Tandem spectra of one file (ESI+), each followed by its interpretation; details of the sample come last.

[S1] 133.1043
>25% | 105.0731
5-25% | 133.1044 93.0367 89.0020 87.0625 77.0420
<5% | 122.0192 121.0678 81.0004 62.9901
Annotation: Likely formula C7H16S ([M+H]+, ion C7H17S+). Class: Thiols. Confidence 0.83. Eluted at 7.3 min.
Peak assignments: 133.1044: precursor | 105.0731: C5H13S+ | 77.0420: C3H9S+
Ranked candidates for C7H16S [M+H]+: Heptane-1-thiol, CCCCCCCS, p=26% | none of these, p=74%

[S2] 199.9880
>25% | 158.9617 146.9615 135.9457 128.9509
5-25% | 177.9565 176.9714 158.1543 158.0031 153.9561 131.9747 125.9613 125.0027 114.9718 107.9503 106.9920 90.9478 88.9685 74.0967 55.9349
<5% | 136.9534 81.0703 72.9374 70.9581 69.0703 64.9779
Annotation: Reads as inorganic or metal-containing ion. Confidence 0.80. Eluted at 7.3 min.

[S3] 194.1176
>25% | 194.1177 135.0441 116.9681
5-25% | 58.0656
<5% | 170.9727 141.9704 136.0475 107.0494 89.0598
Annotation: Tentatively (4-carboxyphenyl)methyl-trimethylazanium, C[N+](C)(C)Cc1ccc(C(=O)O)cc1 or a related isomer (C11H16NO2, [M]+). Confidence 0.51. Eluted at 7.3 min.
Peak assignments: 194.1177: precursor | 135.0441: C8H7O2+ | 107.0494: C7H7O+ | 58.0656: C3H8N+
Ranked candidates for C11H16NO2 [M]+: (4-carboxyphenyl)methyl-trimethylazanium, C[N+](C)(C)Cc1ccc(C(=O)O)cc1, p=33% | (3-carboxyphenyl)methyl-trimethylazanium, C[N+](C)(C)Cc1cccc(C(=O)O)c1, p=6% | none of these, p=61%

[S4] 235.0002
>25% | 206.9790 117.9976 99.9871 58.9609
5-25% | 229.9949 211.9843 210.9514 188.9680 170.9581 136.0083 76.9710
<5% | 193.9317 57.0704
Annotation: Reads as inorganic or metal-containing ion. Confidence 0.80. Eluted at 7.4 min.

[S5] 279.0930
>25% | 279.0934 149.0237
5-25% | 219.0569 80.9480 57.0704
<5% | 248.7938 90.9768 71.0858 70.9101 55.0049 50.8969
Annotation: Tentative composition C18H16OP+. Eluted at 7.4 min.

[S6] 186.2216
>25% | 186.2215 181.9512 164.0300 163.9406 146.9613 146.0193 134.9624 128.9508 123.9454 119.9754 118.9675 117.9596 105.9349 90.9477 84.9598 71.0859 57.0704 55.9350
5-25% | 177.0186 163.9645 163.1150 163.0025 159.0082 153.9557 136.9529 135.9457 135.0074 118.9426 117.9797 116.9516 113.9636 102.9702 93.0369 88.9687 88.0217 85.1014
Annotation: The ion is C12H28N+. Some main peaks are unassigned, so the spectrum may be mixed. Eluted at 7.4 min.

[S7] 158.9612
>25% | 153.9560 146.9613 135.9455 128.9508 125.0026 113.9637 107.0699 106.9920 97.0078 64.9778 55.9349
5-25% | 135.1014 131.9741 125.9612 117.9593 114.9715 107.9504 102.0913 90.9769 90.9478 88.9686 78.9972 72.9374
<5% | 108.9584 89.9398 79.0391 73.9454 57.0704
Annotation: Reads as inorganic or metal-containing ion. Confidence 0.80. Eluted at 7.5 min.

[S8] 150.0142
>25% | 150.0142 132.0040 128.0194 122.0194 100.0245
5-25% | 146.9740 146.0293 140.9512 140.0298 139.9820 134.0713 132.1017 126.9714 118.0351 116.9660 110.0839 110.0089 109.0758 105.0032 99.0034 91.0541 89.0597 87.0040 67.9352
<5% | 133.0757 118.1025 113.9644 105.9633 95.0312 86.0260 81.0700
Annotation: Losses from the precursor: H2O to 132.0040, CO to 122.0194. Eluted at 7.5 min.

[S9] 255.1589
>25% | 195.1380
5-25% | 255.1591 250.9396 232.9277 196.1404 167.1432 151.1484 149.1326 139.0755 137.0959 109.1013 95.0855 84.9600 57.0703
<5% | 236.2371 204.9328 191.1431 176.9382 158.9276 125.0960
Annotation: Likely formula C14H22O4 ([M+H]+, ion C14H23O4+). Confidence 0.90. Eluted at 7.5 min.
Peak assignments: 255.1591: precursor | 195.1380: C12H19O2+ | 167.1432: C11H19O+ | 151.1484: C11H19+ | 149.1326: C11H17+ | 139.0755: C8H11O2+ | 137.0959: C9H13O+ | 109.1013: C8H13+ | 95.0855: C7H11+ | 57.0703: C4H9+

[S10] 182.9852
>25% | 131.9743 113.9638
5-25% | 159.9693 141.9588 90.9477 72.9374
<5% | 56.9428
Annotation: Reads as inorganic or metal-containing ion. Confidence 0.80. Eluted at 7.5 min.

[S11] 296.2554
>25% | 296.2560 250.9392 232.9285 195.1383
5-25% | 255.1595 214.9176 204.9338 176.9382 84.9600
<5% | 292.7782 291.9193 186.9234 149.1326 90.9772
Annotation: Reads as inorganic or metal-containing ion. A better scan would help confirm this. Confidence 0.77. Eluted at 7.6 min.

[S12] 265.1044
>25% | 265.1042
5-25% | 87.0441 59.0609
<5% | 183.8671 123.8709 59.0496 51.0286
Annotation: No confident match or formula. Eluted at 7.6 min.

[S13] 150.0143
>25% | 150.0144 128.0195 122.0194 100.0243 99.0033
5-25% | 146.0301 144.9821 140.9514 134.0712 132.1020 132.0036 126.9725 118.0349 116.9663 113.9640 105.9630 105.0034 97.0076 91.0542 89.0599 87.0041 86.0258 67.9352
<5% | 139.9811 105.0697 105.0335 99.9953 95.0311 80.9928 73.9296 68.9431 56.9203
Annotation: Losses from the precursor: H2O to 132.0036, CO to 122.0194. Eluted at 7.7 min.

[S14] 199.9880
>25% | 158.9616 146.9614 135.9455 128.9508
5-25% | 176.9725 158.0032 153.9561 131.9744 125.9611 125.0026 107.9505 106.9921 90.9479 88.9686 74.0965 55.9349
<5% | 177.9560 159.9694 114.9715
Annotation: Reads as inorganic or metal-containing ion. Confidence 0.80. Eluted at 7.7 min.

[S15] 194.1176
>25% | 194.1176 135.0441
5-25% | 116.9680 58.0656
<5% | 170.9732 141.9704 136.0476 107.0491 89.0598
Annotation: Tentatively (4-carboxyphenyl)methyl-trimethylazanium, C[N+](C)(C)Cc1ccc(C(=O)O)cc1 or a related isomer (C11H16NO2, [M]+). Confidence 0.52. Eluted at 7.7 min.
Peak assignments: 194.1176: precursor | 135.0441: C8H7O2+ | 58.0656: C3H8N+
Ranked candidates for C11H16NO2 [M]+: (4-carboxyphenyl)methyl-trimethylazanium, C[N+](C)(C)Cc1ccc(C(=O)O)cc1, p=34% | (3-carboxyphenyl)methyl-trimethylazanium, C[N+](C)(C)Cc1cccc(C(=O)O)c1, p=6% | none of these, p=60%

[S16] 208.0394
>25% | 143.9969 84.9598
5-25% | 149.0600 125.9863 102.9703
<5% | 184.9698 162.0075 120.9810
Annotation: Reads as calcium adduct ion (CaC7H10N3O2+). Confidence 0.80. Eluted at 7.7 min.

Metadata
Instrument: Q-Exactive plus
Study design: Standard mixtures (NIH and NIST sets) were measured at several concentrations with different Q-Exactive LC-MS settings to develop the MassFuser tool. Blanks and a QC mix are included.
This injection: run type: blank
Project: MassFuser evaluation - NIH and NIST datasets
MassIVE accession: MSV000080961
